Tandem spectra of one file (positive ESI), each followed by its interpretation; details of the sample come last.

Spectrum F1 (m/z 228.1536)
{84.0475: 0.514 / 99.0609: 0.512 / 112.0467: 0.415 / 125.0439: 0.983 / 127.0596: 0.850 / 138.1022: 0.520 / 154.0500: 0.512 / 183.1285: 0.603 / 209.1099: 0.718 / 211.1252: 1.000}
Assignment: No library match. No formula scored well. Low-mass fragments fit 138.1022 C7H12N3+. RT 25 s.

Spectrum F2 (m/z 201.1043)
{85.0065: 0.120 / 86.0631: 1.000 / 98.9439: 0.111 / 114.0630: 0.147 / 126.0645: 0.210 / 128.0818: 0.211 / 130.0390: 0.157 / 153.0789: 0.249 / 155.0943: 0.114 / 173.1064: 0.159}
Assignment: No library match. No formula scored well. RT 40 s.

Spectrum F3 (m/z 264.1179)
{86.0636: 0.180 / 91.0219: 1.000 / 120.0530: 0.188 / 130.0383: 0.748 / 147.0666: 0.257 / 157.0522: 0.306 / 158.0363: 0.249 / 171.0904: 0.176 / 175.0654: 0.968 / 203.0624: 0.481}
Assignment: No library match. No formula scored well. RT 75 s.

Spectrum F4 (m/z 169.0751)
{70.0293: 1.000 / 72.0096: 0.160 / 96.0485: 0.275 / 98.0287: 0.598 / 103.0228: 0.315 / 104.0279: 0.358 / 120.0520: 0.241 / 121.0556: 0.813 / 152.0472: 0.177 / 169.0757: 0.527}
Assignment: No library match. No formula scored well. Losses from the precursor: NH3 to 152.0472. RT 37 s.

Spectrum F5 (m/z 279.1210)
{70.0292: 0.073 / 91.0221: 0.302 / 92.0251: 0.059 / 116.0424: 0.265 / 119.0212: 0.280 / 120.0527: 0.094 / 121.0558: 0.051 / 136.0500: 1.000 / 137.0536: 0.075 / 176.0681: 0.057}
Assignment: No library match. No formula scored well. Low-mass fragments fit 136.0500 C6H6N3O+, 70.0292 C3H4NO+. RT 47 s.

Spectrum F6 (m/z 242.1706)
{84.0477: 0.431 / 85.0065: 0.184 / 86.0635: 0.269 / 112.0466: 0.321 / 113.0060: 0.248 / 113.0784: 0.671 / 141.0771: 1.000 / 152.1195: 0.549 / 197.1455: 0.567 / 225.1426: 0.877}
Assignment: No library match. No formula scored well. Losses from the precursor: NH3 to 225.1426. Low-mass fragments fit 141.0771 C5H9N4O+. RT 41 s.

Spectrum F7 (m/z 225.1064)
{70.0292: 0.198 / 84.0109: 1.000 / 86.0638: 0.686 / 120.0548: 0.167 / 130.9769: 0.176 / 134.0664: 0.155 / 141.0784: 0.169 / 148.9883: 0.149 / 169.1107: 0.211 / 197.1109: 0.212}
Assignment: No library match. No formula scored well. Losses from the precursor: CO to 197.1109. Low-mass fragments fit 70.0292 C3H4NO+. RT 74 s.

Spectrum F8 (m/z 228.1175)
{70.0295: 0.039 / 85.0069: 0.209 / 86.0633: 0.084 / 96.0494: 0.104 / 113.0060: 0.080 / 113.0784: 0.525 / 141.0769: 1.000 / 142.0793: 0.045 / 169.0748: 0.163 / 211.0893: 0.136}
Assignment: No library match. No formula scored well. Losses from the precursor: NH3 to 211.0893. RT 44 s.

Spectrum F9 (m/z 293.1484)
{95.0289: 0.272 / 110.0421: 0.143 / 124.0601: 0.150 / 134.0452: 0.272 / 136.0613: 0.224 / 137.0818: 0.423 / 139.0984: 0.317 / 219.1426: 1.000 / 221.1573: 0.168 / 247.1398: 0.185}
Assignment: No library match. No formula scored well. Low-mass fragments fit 137.0818 C6H9N4+, 136.0613 C5H6N5+. Commonly read as 136.0613 (protonated adenine), though other structures fit. RT 64 s.

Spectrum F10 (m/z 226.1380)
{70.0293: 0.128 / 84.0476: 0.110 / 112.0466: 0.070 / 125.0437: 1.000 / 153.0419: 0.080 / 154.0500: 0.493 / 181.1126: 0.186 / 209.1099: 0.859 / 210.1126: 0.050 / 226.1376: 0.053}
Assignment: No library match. No formula scored well. Losses from the precursor: NH3 to 209.1099. RT 22 s.

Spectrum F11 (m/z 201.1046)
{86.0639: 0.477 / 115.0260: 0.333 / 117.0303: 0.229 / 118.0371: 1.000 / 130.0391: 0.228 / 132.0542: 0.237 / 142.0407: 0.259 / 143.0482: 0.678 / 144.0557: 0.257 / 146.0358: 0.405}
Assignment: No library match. No formula scored well. RT 62 s.

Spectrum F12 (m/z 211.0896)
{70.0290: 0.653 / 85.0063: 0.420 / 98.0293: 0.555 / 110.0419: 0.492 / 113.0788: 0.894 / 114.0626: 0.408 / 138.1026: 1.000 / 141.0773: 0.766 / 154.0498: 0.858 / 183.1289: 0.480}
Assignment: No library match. No formula scored well. Low-mass fragments fit 138.1026 C7H12N3+, 70.0290 C3H4NO+. RT 50 s.

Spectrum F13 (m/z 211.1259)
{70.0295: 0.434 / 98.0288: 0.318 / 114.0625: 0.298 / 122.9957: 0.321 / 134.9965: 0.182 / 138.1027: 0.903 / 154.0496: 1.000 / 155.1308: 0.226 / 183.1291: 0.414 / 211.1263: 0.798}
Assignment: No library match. No formula scored well. RT 6 s.

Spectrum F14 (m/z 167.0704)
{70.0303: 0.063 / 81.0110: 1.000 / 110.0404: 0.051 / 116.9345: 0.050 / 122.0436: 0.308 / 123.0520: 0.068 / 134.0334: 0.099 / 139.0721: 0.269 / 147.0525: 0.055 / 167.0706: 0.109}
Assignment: Ion formula probably C9H11O3+. This spectrum alone may not be enough to confirm it. Much of the strong signal is not assigned to this ion. RT 18 s.

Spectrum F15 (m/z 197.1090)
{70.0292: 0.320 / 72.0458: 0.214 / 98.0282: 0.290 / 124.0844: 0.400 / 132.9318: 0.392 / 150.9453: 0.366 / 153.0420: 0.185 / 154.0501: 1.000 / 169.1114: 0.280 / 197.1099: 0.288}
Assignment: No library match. No formula scored well. RT 13 s.

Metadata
Organism: Micrococcus sp.
Instrument: impact HD
Study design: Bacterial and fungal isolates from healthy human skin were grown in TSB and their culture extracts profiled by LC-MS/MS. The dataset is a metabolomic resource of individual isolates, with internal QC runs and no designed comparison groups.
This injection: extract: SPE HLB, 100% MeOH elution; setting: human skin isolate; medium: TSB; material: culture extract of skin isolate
Data set: Human Skin Microbiome Isolates
Accession: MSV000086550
